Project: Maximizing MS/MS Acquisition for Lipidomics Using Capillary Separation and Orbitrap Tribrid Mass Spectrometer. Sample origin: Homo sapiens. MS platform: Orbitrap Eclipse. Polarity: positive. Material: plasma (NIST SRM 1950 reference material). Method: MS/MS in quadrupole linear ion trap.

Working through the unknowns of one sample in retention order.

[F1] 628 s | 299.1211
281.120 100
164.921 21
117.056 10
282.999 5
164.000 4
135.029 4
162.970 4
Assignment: Composition C17H19N2OS+; not identified further. This scan alone may not settle the call. Some main peaks are unassigned, so the spectrum may be mixed.

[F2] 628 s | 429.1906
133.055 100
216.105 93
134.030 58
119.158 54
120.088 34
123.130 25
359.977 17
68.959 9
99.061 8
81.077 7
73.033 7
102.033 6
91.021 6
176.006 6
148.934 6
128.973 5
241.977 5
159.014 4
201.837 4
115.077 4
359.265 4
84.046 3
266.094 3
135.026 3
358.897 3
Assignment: Best ion formula, uncertain: C24H29O7+. This ion alone may not settle the call. Some main peaks are unassigned, so the spectrum may be mixed.

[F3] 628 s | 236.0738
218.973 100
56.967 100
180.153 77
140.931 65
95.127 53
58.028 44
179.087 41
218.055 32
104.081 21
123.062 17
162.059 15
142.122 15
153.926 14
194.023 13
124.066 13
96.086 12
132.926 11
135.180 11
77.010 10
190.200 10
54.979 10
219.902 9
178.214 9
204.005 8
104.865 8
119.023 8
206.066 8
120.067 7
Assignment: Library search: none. No confident formula.

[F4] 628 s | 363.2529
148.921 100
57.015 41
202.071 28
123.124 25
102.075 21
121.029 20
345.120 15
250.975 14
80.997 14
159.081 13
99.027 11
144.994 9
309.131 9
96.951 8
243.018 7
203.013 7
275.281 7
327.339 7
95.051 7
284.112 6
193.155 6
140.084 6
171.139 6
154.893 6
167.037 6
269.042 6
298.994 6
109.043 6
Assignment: Best ion formula, uncertain: C22H35O4+. Some main peaks are unassigned, so the spectrum may be mixed.

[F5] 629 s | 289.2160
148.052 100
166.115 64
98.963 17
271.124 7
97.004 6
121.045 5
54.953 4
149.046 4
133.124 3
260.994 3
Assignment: Best ion formula, uncertain: C19H29O2+.
Fragment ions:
  m/z 148.052 C9H8O2+•

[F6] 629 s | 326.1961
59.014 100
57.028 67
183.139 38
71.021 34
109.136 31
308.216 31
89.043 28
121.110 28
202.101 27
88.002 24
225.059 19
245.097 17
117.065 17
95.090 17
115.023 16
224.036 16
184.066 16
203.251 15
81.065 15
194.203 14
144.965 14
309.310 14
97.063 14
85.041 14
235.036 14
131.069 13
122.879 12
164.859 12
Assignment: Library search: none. No confident formula.

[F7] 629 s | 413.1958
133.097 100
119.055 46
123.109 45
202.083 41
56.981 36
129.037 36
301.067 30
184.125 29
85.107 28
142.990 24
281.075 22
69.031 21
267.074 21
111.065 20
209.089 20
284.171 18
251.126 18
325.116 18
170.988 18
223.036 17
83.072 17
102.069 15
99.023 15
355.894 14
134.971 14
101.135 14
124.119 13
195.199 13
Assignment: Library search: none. No confident formula.

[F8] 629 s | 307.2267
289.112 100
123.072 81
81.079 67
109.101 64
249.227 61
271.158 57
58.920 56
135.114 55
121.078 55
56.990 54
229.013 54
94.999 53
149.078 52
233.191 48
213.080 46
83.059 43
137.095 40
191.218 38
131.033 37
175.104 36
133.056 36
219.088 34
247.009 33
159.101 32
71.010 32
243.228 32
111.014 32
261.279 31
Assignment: Best ion formula, uncertain: C19H31O3+.

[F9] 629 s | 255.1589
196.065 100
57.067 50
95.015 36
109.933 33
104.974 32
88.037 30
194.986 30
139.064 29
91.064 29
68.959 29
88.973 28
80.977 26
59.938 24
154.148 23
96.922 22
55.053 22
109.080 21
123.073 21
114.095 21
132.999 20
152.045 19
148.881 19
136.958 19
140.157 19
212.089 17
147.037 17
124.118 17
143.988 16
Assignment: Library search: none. No confident formula.

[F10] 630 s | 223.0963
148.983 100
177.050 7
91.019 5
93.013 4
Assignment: Best ion formula, uncertain: C12H15O4+. Some main peaks are unassigned, so the spectrum may be mixed.

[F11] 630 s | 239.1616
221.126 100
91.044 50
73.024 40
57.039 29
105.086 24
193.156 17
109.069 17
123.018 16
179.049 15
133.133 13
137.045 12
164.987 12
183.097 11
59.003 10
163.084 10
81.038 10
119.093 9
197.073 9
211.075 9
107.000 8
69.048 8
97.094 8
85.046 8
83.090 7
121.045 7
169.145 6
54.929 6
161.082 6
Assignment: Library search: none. No confident formula. Losses from the precursor: CH2O2 to 193.156.

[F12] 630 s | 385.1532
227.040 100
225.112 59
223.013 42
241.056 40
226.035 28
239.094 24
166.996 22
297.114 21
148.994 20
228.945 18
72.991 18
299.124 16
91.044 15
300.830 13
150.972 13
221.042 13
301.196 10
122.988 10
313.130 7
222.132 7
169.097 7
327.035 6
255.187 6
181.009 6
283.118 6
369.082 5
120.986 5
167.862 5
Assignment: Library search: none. No confident formula. Losses from the precursor: C6H10O4 to 239.094.

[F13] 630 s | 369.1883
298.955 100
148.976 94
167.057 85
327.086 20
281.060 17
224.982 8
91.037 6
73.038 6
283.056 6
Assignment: Reads as siloxane background ion. This scan alone may not settle the call.

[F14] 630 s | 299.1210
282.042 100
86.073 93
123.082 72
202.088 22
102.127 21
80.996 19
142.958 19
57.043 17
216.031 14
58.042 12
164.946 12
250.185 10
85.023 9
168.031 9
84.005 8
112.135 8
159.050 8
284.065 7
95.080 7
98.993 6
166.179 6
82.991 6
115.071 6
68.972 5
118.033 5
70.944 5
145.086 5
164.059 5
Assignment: Composition C17H19N2OS+; not identified further. This scan alone may not settle the call. Some main peaks are unassigned, so the spectrum may be mixed.

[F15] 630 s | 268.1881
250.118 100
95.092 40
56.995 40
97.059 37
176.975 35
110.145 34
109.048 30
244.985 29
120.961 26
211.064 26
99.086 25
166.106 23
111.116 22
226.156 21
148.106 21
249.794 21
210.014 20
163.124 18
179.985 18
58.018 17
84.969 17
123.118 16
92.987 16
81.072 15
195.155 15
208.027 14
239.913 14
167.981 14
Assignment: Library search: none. No confident formula.

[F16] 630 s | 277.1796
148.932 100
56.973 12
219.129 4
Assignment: Best ion formula, uncertain: C17H25O3+. This scan alone may not settle the call. Some main peaks are unassigned, so the spectrum may be mixed.

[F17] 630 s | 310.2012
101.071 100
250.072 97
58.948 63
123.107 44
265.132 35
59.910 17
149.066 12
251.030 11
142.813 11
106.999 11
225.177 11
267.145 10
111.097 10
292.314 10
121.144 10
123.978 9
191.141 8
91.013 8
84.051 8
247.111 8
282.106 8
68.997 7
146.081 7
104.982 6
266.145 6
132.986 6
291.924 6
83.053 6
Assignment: Best ion formula, uncertain: C17H28NO4+. Some main peaks are unassigned, so the spectrum may be mixed.

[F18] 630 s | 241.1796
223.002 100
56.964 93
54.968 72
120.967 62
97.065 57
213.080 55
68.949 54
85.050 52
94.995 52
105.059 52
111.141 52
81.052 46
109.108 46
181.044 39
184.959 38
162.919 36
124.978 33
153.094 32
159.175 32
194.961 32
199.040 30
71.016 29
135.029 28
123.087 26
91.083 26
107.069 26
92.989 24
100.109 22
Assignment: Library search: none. No confident formula.

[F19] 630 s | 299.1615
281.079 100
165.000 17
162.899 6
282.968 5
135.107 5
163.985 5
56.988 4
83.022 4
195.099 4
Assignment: Best ion formula, uncertain: C17H24NaO3+. This ion alone may not settle the call. Some main peaks are unassigned, so the spectrum may be mixed.
